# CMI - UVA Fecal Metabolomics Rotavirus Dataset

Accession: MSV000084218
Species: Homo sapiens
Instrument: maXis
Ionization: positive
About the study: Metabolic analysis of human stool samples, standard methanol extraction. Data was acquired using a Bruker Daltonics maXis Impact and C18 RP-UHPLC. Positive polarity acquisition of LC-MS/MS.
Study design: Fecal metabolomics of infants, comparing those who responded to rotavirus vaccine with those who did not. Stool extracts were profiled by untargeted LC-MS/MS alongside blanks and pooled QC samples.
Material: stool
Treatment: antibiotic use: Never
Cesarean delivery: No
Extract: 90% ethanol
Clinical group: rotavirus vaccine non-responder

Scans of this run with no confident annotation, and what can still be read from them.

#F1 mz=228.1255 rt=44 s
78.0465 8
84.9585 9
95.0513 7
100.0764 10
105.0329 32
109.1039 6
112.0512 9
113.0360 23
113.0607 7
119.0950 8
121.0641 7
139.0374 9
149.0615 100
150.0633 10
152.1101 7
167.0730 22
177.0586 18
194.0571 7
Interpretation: Ion formula probably C11H18NO4+. This scan alone may not settle the call.
Peaks: 149.0615 = C9H9O2+ (loss of C2H9NO2); 113.0607 = C6H9O2+; 100.0764 = C5H10NO+

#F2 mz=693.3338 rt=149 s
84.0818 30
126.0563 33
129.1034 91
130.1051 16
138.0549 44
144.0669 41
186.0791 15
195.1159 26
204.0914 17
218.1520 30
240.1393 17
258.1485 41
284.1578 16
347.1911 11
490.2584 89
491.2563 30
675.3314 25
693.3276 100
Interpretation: Small ions: 144.0669 C6H10NO3+, 129.1034 C6H13N2O+, 126.0563 C6H8NO2+, 84.0818 C5H10N+. No formula scored well. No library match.

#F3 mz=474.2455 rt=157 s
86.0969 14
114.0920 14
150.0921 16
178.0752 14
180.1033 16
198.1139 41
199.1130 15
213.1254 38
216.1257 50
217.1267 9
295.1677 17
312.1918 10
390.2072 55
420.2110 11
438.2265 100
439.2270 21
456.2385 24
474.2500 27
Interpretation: Likely formula C21H35N3O9 ([M+H]+, ion C21H36N3O9+).
Peaks: 474.2500 = C21H36N3O9+ (precursor); 456.2385 = C21H34N3O8+ (loss of H2O); 438.2265 = C21H32N3O7+ (loss of 2 H2O); 420.2110 = C18H32N2O9+•; 312.1918 = C15H26N3O4+; 295.1677 = C15H23N2O4+; 213.1254 = C10H17N2O3+; 199.1130 = C14H15O+; 198.1139 = C10H16NO3+; 180.1033 = C10H14NO2+; 178.0752 = C9H10N2O2+•; 150.0921 = C9H12NO+; 114.0920 = C6H12NO+; 86.0969 = C5H12N+
Ranked candidates for C21H35N3O9 [M+H]+: CC(C)C(NCC(=O)C(O)C(O)C(O)CO)C(=O)N1CCCC1C(=O)N1CCCC1C(=O)O (in silico) 0.21; something else 0.79

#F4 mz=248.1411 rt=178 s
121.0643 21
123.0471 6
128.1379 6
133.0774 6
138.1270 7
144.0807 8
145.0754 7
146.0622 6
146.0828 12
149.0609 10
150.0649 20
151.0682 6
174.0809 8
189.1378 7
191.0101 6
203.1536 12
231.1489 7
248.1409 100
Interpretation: Small ions: 144.0807 C10H10N+. No formula scored well. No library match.

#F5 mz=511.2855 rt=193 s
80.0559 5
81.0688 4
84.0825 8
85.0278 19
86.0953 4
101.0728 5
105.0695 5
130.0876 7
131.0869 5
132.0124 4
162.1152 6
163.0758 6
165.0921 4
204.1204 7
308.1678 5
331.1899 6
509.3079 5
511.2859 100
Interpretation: Small ions: 131.0869 C10H11+, 130.0876 C6H12NO2+. No formula scored well. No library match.

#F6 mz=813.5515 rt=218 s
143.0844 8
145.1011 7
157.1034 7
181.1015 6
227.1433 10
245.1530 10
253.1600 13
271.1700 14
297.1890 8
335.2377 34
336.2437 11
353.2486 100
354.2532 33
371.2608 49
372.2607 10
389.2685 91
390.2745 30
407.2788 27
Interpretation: Ion formula probably C48H77O10+. This ion alone may not settle the call.
Peaks: 371.2608 = C24H35O3+; 353.2486 = C24H33O2+; 335.2377 = C24H31O+; 271.1700 = C18H23O2+; 253.1600 = C18H21O+; 227.1433 = C16H19O+; 181.1015 = C14H13+; 145.1011 = C11H13+

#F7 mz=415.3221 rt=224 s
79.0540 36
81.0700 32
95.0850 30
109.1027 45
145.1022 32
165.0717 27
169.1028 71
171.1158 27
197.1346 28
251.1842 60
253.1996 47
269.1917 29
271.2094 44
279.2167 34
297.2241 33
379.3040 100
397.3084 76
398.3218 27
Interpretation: The ion is C27H43O3+.

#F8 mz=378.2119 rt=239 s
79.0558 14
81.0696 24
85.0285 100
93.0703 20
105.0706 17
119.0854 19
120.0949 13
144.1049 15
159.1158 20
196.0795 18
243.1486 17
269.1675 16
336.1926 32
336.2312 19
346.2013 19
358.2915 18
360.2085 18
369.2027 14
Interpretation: Small ions: 119.0854 C9H11+, 105.0706 C8H9+, 93.0703 C7H9+, 85.0285 C4H5O2+, 81.0696 C6H9+. No formula scored well. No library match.

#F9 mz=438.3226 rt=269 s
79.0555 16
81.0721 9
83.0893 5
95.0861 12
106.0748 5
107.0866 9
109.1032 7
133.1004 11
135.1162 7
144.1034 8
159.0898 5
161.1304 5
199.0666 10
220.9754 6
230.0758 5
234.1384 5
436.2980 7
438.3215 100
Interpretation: Ion formula probably C25H44NO5+.

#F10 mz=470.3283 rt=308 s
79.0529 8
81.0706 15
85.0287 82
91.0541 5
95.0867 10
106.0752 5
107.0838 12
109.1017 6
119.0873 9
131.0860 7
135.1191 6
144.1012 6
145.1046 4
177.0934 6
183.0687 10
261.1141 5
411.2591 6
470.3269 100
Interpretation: Small ions: 131.0860 C10H11+, 109.1017 C8H13+, 95.0867 C7H11+, 91.0541 C7H7+, 85.0287 C4H5O2+, 81.0706 C6H9+. No formula scored well. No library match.

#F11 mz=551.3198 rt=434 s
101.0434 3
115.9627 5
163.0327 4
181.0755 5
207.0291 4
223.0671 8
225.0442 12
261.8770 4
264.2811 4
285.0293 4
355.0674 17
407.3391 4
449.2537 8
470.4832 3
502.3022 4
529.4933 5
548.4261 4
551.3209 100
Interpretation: No formula scored well. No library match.

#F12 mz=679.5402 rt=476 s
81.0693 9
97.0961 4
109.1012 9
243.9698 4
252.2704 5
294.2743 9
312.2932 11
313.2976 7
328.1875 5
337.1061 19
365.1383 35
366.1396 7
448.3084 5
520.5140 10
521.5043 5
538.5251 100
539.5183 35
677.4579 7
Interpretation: A weak lead: PE-Cer 34:0;O3, C36H75N2O7P, [M+H]+. This scan alone may not settle the call.
Peaks: 539.5183 = C33H67N2O3+; 521.5043 = C33H65N2O2+; 520.5140 = C34H66NO2+; 252.2704 = C17H34N+; 109.1012 = C8H13+; 81.0693 = C6H9+

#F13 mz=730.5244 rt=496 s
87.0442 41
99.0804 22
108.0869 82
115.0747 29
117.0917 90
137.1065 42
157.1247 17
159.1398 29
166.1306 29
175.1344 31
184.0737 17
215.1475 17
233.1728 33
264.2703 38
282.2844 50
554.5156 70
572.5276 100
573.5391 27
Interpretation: Small ions: 117.0917 C6H13O2+, 87.0442 C4H7O2+. No formula scored well. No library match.

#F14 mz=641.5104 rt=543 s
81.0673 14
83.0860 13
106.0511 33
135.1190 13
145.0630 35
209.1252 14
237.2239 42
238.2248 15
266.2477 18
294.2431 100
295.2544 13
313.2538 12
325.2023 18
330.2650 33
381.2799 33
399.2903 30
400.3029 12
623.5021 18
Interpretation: Likely formula C36H68N2O7 ([M+H]+, ion C36H69N2O7+).
